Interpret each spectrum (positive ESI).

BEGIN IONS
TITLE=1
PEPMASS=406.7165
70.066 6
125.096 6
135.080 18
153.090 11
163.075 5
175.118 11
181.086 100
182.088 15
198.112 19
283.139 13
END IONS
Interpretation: By mass alone: 70.066 C4H8N+. Eluted at 10.8 min.

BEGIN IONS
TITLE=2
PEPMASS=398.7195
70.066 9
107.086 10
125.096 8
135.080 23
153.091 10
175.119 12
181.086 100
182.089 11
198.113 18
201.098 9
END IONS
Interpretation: By mass alone: 107.086 C8H11+, 70.066 C4H8N+. Eluted at 10.9 min.

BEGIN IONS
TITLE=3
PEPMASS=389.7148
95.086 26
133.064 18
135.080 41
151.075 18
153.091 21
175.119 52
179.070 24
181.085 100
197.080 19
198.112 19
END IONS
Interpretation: By mass alone: 95.086 C7H11+. Eluted at 10.9 min.

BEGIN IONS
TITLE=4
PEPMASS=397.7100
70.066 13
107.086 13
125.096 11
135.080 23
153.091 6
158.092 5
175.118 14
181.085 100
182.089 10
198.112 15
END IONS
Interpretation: By mass alone: 158.092 C6H12N3O2+, 107.086 C8H11+, 70.066 C4H8N+. Eluted at 10.9 min.

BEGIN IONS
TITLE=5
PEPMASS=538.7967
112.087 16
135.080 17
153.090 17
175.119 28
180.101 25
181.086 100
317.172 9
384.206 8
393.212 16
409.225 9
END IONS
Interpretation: By mass alone: 112.087 C5H10N3+. Eluted at 10.9 min.

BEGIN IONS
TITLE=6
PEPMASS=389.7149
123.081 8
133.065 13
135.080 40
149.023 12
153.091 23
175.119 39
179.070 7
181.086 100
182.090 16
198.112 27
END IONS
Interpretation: No annotation. Eluted at 10.9 min.

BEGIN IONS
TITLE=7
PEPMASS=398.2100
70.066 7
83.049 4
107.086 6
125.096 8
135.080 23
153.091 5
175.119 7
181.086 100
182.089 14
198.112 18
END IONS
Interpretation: By mass alone: 107.086 C8H11+, 70.066 C4H8N+. Candidate ion formulas, none certain: C19H32N3O4S+ (score 0.39, explains 74%). Eluted at 10.9 min.

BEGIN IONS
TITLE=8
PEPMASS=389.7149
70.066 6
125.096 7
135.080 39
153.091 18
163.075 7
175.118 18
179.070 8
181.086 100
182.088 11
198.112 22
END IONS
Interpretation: By mass alone: 70.066 C4H8N+. Eluted at 10.9 min.

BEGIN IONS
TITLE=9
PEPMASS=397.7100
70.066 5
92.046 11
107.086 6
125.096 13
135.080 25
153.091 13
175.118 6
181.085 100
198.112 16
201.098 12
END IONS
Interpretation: By mass alone: 107.086 C8H11+, 70.066 C4H8N+. Eluted at 10.9 min.

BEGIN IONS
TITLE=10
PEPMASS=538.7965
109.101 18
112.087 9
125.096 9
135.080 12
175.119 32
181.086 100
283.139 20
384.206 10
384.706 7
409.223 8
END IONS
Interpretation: By mass alone: 112.087 C5H10N3+, 109.101 C8H13+. Eluted at 10.9 min.

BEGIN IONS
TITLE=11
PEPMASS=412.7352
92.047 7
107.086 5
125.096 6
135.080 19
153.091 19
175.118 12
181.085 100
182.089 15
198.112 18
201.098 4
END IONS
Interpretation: By mass alone: 125.096 C8H13O+, 107.086 C8H11+. Eluted at 10.9 min.

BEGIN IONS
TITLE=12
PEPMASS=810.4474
70.066 40 C4H8N+
112.087 25 C5H10N3+
158.092 28 C6H12N3O2+
163.075 23 C8H9N3O+•
175.119 100 C6H15N4O2+
181.086 42 C10H13O3+
192.101 11 C9H12N4O+•
483.259 10
533.296 22
550.315 11 C28H44N3O8+
END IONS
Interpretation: Best ion formula, uncertain: C39H64N5O13+. This ion alone may not settle the call. Confidence 0.87. Eluted at 10.9 min.

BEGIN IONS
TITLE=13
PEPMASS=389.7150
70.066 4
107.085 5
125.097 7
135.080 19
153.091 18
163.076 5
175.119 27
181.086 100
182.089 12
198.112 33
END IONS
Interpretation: By mass alone: 125.097 C8H13O+, 107.085 C8H11+. Eluted at 10.9 min.

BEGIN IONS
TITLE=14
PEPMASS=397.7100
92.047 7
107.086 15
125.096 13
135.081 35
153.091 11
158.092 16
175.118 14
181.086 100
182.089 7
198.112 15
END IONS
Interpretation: By mass alone: 158.092 C6H12N3O2+, 107.086 C8H11+. Eluted at 10.9 min.

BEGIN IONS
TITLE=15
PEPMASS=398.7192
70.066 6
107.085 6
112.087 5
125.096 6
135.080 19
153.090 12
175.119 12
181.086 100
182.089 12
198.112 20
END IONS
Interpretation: By mass alone: 112.087 C5H10N3+, 107.085 C8H11+, 70.066 C4H8N+. Eluted at 10.9 min.

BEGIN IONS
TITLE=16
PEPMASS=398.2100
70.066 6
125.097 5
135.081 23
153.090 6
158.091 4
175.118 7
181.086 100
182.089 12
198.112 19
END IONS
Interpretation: By mass alone: 135.081 C9H11O+, 125.097 C8H13O+, 70.066 C4H8N+. Eluted at 10.9 min.

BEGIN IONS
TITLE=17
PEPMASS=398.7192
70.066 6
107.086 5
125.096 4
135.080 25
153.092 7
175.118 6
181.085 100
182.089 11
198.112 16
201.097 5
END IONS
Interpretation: By mass alone: 153.092 C9H13O2+, 70.066 C4H8N+. Eluted at 10.9 min.

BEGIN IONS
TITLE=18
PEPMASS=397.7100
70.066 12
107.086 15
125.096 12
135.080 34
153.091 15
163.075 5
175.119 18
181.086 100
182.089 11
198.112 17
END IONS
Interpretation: By mass alone: 107.086 C8H11+, 70.066 C4H8N+. Eluted at 10.9 min.

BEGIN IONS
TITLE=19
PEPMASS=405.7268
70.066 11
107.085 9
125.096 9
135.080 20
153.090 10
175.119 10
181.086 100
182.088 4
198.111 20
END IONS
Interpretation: By mass alone: 107.085 C8H11+, 70.066 C4H8N+. Eluted at 10.9 min.

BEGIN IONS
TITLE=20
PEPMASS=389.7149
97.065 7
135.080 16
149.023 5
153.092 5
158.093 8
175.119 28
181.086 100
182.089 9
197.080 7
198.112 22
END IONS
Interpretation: By mass alone: 158.093 C6H12N3O2+, 97.065 C6H9O+. Eluted at 10.9 min.

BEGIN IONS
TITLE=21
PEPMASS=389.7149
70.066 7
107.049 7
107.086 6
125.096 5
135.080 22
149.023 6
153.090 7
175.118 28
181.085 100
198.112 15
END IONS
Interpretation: By mass alone: 125.096 C8H13O+, 107.086 C8H11+, 107.049 C7H7O+, 70.066 C4H8N+. Eluted at 10.9 min.

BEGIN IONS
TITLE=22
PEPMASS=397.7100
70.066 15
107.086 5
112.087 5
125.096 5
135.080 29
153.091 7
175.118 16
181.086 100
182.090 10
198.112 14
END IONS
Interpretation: By mass alone: 112.087 C5H10N3+, 70.066 C4H8N+. Eluted at 10.9 min.

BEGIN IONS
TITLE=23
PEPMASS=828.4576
70.066 47 C4H8N+
112.087 31 C5H10N3+
158.092 28
175.119 81 C6H15N4O2+
181.085 32 C8H11N3O2+•
201.098 100
283.139 32 C11H23O8+
533.294 12 C21H45N2O13+
551.305 39 C21H47N2O14+
552.312 14
END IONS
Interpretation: Ion formula C39H66N5O14+; adduct and structure open. Likely class: Carboxylic acids and derivatives. Confidence 0.97. Eluted at 10.9 min.

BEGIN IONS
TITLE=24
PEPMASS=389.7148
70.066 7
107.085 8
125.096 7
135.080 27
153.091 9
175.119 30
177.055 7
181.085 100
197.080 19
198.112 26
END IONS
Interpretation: By mass alone: 107.085 C8H11+, 70.066 C4H8N+. Eluted at 10.9 min.

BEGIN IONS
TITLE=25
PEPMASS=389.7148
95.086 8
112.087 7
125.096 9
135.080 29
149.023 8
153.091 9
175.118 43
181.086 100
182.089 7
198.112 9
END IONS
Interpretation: By mass alone: 112.087 C5H10N3+, 95.086 C7H11+. Eluted at 10.9 min.

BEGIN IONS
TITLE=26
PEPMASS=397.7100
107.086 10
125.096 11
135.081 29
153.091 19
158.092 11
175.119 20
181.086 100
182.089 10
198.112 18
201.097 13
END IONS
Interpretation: By mass alone: 158.092 C6H12N3O2+, 107.086 C8H11+. Eluted at 11.0 min.

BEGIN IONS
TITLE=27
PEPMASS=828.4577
70.066 38 C4H8N+
112.087 19 C5H10N3+
158.092 8 C6H12N3O2+
175.119 54 C6H15N4O2+
181.085 21 C8H11N3O2+•
201.098 100 C7H13N4O3+
283.139 17 C11H23O8+
533.295 20
551.306 26
569.318 8
END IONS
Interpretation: Tentatively 21,22-dihydroxyonnamide A3, C=C1CC(OC)(C(O)C(=O)NC2OCOC3C2OC(CC(O)CCCC(O)C(O)C=CC=CC(=O)NC(CCCNC(=N)N)C(=O)O)C(C)(C)C3OC)OC(C)C1C or a related isomer (C39H65N5O14, [M+H]+). Likely class: Carboxylic acids and derivatives. Confidence 0.63. Eluted at 11.0 min.
Possible structures for C39H65N5O14 [M+H]+ (probability): 21,22-dihydroxyonnamide A3, C=C1CC(OC)(C(O)C(=O)NC2OCOC3C2OC(CC(O)CCCC(O)C(O)C=CC=CC(=O)NC(CCCNC(=N)N)C(=O)O)C(C)(C)C3OC)OC(C)C1C, p=0.63; something else, p=0.37

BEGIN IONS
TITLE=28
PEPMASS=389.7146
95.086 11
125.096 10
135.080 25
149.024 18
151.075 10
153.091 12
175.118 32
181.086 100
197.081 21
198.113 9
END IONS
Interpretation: By mass alone: 95.086 C7H11+. Eluted at 11.0 min.

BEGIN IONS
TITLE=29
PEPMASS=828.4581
70.066 23 C4H8N+
158.092 13 C6H12N3O2+
175.119 44 C6H15N4O2+
181.086 18 C10H13O3+
201.098 100
283.139 16 C11H23O8+
501.270 6
533.296 8
551.306 22
569.323 6
END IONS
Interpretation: Ion formula C39H66N5O14+; adduct and structure open. Likely class: Carboxylic acids and derivatives. Confidence 0.97. Eluted at 11.0 min.

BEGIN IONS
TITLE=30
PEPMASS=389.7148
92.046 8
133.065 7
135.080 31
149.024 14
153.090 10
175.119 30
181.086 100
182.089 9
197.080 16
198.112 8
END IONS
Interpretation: Unassigned. Eluted at 11.0 min.

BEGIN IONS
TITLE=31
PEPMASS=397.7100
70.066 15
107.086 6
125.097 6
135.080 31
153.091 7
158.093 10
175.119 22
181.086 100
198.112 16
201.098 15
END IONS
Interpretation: By mass alone: 158.093 C6H12N3O2+, 125.097 C8H13O+, 107.086 C8H11+, 70.066 C4H8N+. Eluted at 11.0 min.

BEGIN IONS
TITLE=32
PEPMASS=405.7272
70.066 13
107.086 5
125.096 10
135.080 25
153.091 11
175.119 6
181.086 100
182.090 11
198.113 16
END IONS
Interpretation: By mass alone: 107.086 C8H11+, 70.066 C4H8N+. Eluted at 11.0 min.

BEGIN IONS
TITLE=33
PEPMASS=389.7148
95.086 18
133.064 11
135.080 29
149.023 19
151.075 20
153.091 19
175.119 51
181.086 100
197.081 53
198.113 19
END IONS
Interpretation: By mass alone: 95.086 C7H11+. Eluted at 11.0 min.

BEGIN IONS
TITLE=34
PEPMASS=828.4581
70.066 36 C4H8N+
112.087 23 C5H10N3+
116.070 7 C5H10NO2+
158.092 10
175.119 53 C6H15N4O2+
181.086 12 C10H13O3+
201.098 100 C7H13N4O3+
283.139 9 C11H23O8+
551.304 30 C21H47N2O14+
569.321 11
END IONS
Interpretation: Tentatively 21,22-dihydroxyonnamide A3, C=C1CC(OC)(C(O)C(=O)NC2OCOC3C2OC(CC(O)CCCC(O)C(O)C=CC=CC(=O)NC(CCCNC(=N)N)C(=O)O)C(C)(C)C3OC)OC(C)C1C or a related isomer (C39H65N5O14, [M+H]+). Likely class: Carboxylic acids and derivatives. Confidence 0.63. Eluted at 11.0 min.
Possible structures for C39H65N5O14 [M+H]+ (probability): 21,22-dihydroxyonnamide A3, C=C1CC(OC)(C(O)C(=O)NC2OCOC3C2OC(CC(O)CCCC(O)C(O)C=CC=CC(=O)NC(CCCNC(=N)N)C(=O)O)C(C)(C)C3OC)OC(C)C1C, p=0.63; something else, p=0.37

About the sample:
Mass spectrometer: Q Exactive
Preparation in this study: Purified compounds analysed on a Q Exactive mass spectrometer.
This injection: method: Q Exactive; run type: standard
Study: Theonella swinhoei standards
MassIVE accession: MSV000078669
